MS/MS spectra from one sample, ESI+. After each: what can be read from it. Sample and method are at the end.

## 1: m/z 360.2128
185.165 999 C10H21N2O+
213.160 307 C11H21N2O2+
247.129 171 C10H19N2O5+
148.060 130 C5H10NO4+
186.168 61
Best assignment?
C16H30N3O6+; most likely C16H29N3O6 as [M+H]+. No structure assigned. Likely class: Polypeptides. Eluted at 0.6 min.
Structure candidates for C16H29N3O6 [M+H]+, most likely first: 0.07 Leu-Val-Glu, CC(C)CC(N)C(=O)NC(C(=O)NC(CCC(=O)O)C(=O)O)C(C)C; 0.05 Ile-Val-Glu, CCC(C)C(N)C(=O)NC(C(=O)NC(CCC(=O)O)C(=O)O)C(C)C; 0.88 something else

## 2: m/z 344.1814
169.134 999 C9H17N2O+
227.103 668 C10H15N2O4+
199.108 593 C9H15N2O3+
197.129 539 C10H17N2O2+
344.182 377 C15H26N3O6+ (precursor)
229.119 340 C10H17N2O4+
247.129 263 C10H19N2O5+
245.113 154 C10H17N2O5+
183.113 108 C9H15N2O2+
148.061 61 C5H10NO4+
Best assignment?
Tentatively Pro-Val-Glu, CC(C)C(NC(=O)C1CCCN1)C(=O)NC(CCC(=O)O)C(=O)O or a related isomer (C15H25N3O6, [M+H]+). Eluted at 0.6 min.

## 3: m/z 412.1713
203.103 999 C8H15N2O4+
231.098 562 C9H15N2O5+
140.071 131 C7H10NO2+
185.092 128 C8H13N2O3+
168.066 124 C8H10NO3+
182.081 113 C9H12NO3+
293.113 110 C14H17N2O5+
136.076 55 C8H10NO+
170.045 53 C7H8NO4+
204.106 49
Best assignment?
Tentatively Thr-Glu-Tyr, CC(O)C(N)C(=O)NC(CCC(=O)O)C(=O)NC(Cc1ccc(O)cc1)C(=O)O or a related isomer (C18H25N3O8, [M+H]+). Eluted at 0.6 min.
Structure candidates for C18H25N3O8 [M+H]+, most likely first: 0.25 Thr-Glu-Tyr, CC(O)C(N)C(=O)NC(CCC(=O)O)C(=O)NC(Cc1ccc(O)cc1)C(=O)O; 0.75 something else

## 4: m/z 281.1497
136.076 999 C8H10NO+
120.081 626
182.081 267 C9H12NO3+
235.108 146 C12H15N2O3+
129.102 107
281.150 87 C14H21N2O4+ (precursor)
165.055 70 C9H9O3+
235.144 54 C13H19N2O2+
137.079 54
Identity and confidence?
C14H21N2O4+; most likely C14H20N2O4 as [M+H]+. No structure assigned. Eluted at 0.6 min.
Structure candidates for C14H20N2O4 [M+H]+, most likely first: 0.13 Val-Tyr, CC(C)C(N)C(=O)NC(Cc1ccc(O)cc1)C(=O)O; 0.09 2-(5-aminopentanoylamino)-3-(4-hydroxyphenyl)propanoic acid, NCCCCC(=O)NC(Cc1ccc(O)cc1)C(=O)O; 0.06 Tyrosyl-Valine, CC(C)C(NC(=O)C(N)Cc1ccc(O)cc1)C(=O)O; 0.72 something else

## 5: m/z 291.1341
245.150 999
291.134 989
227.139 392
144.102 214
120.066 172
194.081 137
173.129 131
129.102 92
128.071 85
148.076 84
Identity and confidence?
The ion is C15H19N2O4+. This scan alone may not settle the call. Eluted at 0.6 min.

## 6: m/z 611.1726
136.062 999 C5H6N5+
476.118 380
250.094 237
323.053 189
362.086 165
156.077 132 C6H10N3O2+
227.032 99
129.102 94
110.071 61 C5H8N3+
344.076 52
What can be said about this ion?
Tentatively COCC1OC(n2cnc3c(N)ncnc32)C(OP(=O)(O)OCC2OC(n3cnc4c(N)ncnc43)C(O)C2O)C1O or a related isomer (C21H27N10O10P, [M+H]+). Eluted at 0.6 min.

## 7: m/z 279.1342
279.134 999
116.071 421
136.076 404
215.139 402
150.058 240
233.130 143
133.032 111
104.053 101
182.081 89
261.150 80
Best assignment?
Tentatively prolyltyrosine, O=C(O)C(Cc1ccc(O)cc1)NC(=O)C1CCCN1 or a related isomer (C14H18N2O4, [M+H]+). Eluted at 0.6 min.

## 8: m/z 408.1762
245.113 999 C10H17N2O5+
233.129 183 C13H17N2O2+
136.076 152 C8H10NO+
408.177 114 C19H26N3O7+ (precursor)
261.124 107 C14H17N2O3+
129.102 100
227.103 79 C10H15N2O4+
199.108 74 C9H15N2O3+
246.117 61
166.053 51
What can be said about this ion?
Tentatively Tyr-Pro-Glu, NC(Cc1ccc(O)cc1)C(=O)N1CCCC1C(=O)NC(CCC(=O)O)C(=O)O or a related isomer (C19H25N3O7, [M+H]+). Eluted at 0.7 min.
Structure candidates for C19H25N3O7 [M+H]+, most likely first: 0.34 Tyr-Pro-Glu, NC(Cc1ccc(O)cc1)C(=O)N1CCCC1C(=O)NC(CCC(=O)O)C(=O)O; 0.66 something else

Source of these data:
Species: Mycobacterium sp. YR708
MS platform: Q Exactive
Study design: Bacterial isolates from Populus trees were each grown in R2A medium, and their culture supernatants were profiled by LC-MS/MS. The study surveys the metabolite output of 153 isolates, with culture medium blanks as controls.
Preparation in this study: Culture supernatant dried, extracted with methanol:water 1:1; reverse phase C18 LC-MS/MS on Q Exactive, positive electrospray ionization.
Run details: medium: R2A; method: C18 reverse phase, positive mode, Q Exactive; extract: methanol-water (1:1); strain: Mycobacterium sp. YR708; material: culture supernatant
Data set: Populus trees 153 microbial isolates
Tags: Populus tree, Plant-microbiome
Accession: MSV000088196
